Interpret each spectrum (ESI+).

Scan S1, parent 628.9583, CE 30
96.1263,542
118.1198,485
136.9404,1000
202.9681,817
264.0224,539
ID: Likely inorganic or metal-containing ion. A better scan would help confirm this. Confidence 0.78. Elutes at 30 s.

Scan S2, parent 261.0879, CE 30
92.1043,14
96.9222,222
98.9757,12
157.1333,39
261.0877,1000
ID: Ion formula probably C8H18N2NaO4S+. Elutes at 35 s.

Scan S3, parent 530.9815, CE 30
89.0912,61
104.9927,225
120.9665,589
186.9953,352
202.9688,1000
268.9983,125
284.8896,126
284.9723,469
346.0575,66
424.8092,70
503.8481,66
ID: Likely inorganic or metal-containing ion. Confidence 0.80. Elutes at 28 s.

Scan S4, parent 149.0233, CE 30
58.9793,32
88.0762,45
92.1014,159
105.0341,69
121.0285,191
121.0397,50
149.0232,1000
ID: Ion formula C8H5O3+; adduct and structure open. Elutes at 34 s.

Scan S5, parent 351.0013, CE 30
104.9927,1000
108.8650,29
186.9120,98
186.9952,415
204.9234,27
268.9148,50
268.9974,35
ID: Probably not a sample metabolite as such: salt cluster ion, C8H12O8Na5+. Confidence 0.97. Elutes at 35 s.

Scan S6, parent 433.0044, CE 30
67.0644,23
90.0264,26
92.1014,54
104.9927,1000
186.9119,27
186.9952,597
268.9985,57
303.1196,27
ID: Probably not a sample metabolite as such: salt cluster ion, C10H15O10Na6+. Confidence 0.87. Elutes at 36 s.

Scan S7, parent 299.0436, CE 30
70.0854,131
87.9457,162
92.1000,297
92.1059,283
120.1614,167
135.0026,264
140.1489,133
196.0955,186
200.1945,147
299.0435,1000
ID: Ion formula probably C8H17KN2NaO4S+. Another ion of the same compound would help confirm this. Elutes at 40 s.

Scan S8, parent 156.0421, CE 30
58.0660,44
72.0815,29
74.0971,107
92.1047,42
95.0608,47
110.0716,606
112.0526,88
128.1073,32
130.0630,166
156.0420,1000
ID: Ion formula probably C3H11NO4P+. This spectrum alone may not be enough to confirm it. Elutes at 33 s.

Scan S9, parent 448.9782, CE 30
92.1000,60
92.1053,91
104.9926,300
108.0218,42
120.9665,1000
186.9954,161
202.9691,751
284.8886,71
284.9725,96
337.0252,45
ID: Likely inorganic or metal-containing ion. Confidence 0.80. Elutes at 28 s.

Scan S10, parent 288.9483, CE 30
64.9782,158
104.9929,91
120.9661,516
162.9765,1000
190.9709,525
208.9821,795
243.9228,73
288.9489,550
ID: Tentatively 2,3-Bisphosphoglyceric acid, O=C(O)C(COP(=O)(O)O)OP(=O)(O)O (C3H8O10P2, [M+Na]+). Confidence 0.60. Elutes at 30 s.
Chance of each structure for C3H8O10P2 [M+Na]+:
  2,3-Bisphosphoglyceric acid, O=C(O)C(COP(=O)(O)O)OP(=O)(O)O 60%
  1,3-Bisphosphoglyceric acid, O=C(OP(=O)(O)O)C(O)COP(=O)(O)O 24%
  O=C(O)C(O)COP(=O)(O)OP(=O)(O)O 4%
  phosphono 3-hydroxy-2-phosphonooxypropanoate, O=C(OP(=O)(O)O)C(CO)OP(=O)(O)O 4%
  other 8%
Peak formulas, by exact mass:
  162.9765 = C2H5NaO5P+
  208.9821 = C3H7NaO7P+
  288.9489 = precursor

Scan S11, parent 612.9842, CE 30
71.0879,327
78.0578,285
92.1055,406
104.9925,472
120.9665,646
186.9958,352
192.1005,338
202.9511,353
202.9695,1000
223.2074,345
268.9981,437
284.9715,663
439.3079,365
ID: Likely inorganic or metal-containing ion. A better scan would help confirm this. Confidence 0.78. Elutes at 31 s.

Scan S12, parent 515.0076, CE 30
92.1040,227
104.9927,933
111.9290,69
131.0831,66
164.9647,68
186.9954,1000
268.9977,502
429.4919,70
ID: Candidate ion formulas, none certain: C10H21NaO18PS+, score 0.09. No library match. Elutes at 36 s.

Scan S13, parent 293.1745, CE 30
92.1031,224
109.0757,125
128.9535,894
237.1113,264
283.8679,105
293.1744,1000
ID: Ion formula probably C17H25O4+. A better scan would help confirm this. Some main peaks are unassigned, so the spectrum may be mixed. The spectrum may be mixed. Elutes at 37 s.

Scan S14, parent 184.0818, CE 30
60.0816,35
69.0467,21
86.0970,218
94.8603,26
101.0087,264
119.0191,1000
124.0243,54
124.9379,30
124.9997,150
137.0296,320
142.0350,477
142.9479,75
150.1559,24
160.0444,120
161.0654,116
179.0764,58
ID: Precursor loses C3H6 to 142.0350. No confident formula. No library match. Elutes at 38 s.

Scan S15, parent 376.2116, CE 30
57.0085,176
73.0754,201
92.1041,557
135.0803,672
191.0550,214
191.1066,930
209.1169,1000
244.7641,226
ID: Likely Bisphenol A (2,3-dihydroxypropyl) glycidyl ether, CC(C)(c1ccc(OCC(O)CO)cc1)c1ccc(OCC2CO2)cc1 (C21H26O5, [M+NH4]+). Class: Benzene and substituted derivatives. Confidence 0.84. Elutes at 34 s.
Chance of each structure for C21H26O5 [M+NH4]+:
  Bisphenol A (2,3-dihydroxypropyl) glycidyl ether, CC(C)(c1ccc(OCC(O)CO)cc1)c1ccc(OCC2CO2)cc1 84%
  other 16%
Peak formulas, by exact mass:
  135.0803 = C9H11O+
  191.1066 = C12H15O2+ (piece *C(C)(C)c1ccc(OCC2CO2)cc1)
  209.1169 = C12H17O3+ (piece *C(C)(C)c1ccc(OCC(O)CO)cc1)

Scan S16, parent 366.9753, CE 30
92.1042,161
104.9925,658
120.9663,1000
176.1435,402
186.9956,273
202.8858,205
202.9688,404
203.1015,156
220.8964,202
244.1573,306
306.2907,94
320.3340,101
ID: Probably not a sample metabolite as such: salt cluster ion, C6H12O10PNa4+. Confidence 0.93. Elutes at 35 s.

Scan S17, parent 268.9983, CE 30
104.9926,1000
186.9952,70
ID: Probably not a sample metabolite as such: salt cluster ion, C6H9O6Na4+. Confidence 0.97. Elutes at 34 s.

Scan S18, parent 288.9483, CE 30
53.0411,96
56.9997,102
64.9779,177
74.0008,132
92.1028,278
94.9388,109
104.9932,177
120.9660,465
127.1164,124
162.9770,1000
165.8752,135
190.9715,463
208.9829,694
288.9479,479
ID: Likely 2,3-Bisphosphoglyceric acid, O=C(O)C(COP(=O)(O)O)OP(=O)(O)O (C3H8O10P2, [M+Na]+). Another ion of the same compound would help confirm this. Confidence 0.72. Elutes at 39 s.
Peak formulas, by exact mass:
  162.9770 = C2H5NaO5P+
  190.9715 = C3H5NaO6P+
  208.9829 = C3H7NaO7P+
  288.9479 = precursor

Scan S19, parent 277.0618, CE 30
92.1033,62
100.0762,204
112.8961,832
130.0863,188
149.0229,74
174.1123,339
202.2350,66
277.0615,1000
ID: Ion formula C8H18KN2O4S+; adduct and structure open. Another ion of the same compound would help confirm this. Elutes at 32 s.

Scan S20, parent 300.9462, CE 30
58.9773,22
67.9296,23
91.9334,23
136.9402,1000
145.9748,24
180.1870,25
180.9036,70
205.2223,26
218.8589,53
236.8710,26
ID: Probably not a sample metabolite as such: salt cluster ion, C6H9O6Na2K2+. Confidence 0.97. Elutes at 31 s.

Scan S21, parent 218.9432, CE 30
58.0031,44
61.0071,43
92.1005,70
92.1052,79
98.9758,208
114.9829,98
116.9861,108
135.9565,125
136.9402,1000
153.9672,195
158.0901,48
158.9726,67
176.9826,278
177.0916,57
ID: Likely inorganic or metal-containing ion. Confidence 0.80. Elutes at 30 s.

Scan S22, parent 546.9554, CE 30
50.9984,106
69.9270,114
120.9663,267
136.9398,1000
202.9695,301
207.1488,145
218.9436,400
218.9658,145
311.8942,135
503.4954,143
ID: Likely inorganic or metal-containing ion. Confidence 0.80. Elutes at 29 s.

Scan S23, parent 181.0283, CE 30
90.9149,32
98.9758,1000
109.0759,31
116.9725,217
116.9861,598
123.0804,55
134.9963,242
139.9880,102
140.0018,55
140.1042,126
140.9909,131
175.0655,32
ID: Probably not a sample metabolite as such: calcium adduct ion, CaC6H9N2O2+. Confidence 0.68. The spectrum may be mixed. Elutes at 40 s.

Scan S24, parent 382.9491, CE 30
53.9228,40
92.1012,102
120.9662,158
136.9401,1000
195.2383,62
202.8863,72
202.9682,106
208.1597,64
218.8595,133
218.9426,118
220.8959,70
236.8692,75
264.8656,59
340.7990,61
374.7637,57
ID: Likely inorganic or metal-containing ion. Confidence 0.80. Elutes at 29 s.

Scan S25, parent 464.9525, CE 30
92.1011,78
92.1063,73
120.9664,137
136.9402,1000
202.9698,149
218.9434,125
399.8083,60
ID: Likely inorganic or metal-containing ion. Confidence 0.80. Elutes at 29 s.

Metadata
Organism: Homo sapiens
Acquired on: Thermo Q Exactive Orbitrap
Method: lipidomics, positive mode
Extract: MeOH:MeCN:H2O (5:3:2)
Material: cultured CD34+-derived reticulocytes
Study: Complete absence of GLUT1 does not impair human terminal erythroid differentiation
